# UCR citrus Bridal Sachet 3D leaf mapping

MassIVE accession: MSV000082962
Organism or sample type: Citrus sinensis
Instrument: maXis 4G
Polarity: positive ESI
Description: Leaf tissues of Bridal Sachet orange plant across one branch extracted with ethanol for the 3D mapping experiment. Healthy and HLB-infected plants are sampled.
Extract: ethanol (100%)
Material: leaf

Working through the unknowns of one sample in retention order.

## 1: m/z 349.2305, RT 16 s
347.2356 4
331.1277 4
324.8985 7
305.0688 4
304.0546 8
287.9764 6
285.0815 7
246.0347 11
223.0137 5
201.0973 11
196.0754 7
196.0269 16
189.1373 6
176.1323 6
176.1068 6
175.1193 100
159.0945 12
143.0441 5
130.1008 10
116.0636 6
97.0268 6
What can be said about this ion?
Likely Arginine, NC(N)=NCCCC(N)C(=O)O or a close isomer (C6H14N4O2, [2M+H]+). Another ion of the same compound would help confirm this.
Annotated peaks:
m/z 143.0441 C5H7N2O3+
m/z 175.1193 C6H15N4O2+
m/z 201.0973 C7H13N4O3+

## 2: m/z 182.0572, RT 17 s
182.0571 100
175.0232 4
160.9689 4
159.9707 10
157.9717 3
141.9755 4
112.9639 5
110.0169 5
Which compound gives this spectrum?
Ion formula probably C7H13KNO2+. Another ion of the same compound would help confirm this.

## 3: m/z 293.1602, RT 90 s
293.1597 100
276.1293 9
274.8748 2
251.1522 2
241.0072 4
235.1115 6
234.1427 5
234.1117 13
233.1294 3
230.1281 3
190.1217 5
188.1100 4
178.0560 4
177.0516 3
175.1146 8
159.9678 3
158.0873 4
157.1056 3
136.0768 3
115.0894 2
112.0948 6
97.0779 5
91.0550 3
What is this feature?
Likely formula C14H20N4O3 ([M+H]+, ion C14H21N4O3+).

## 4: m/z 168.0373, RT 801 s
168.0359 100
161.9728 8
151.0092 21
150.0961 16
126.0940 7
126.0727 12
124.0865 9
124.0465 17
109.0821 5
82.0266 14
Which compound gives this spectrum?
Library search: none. No confident formula. Neutral losses: NH3 to 151.0092, CO2 to 124.0465.

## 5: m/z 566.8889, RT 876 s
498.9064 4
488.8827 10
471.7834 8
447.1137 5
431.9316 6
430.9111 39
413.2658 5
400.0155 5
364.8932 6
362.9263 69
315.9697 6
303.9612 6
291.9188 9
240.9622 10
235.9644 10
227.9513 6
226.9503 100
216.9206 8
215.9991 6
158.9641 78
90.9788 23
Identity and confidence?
Likely inorganic or metal-containing ion.
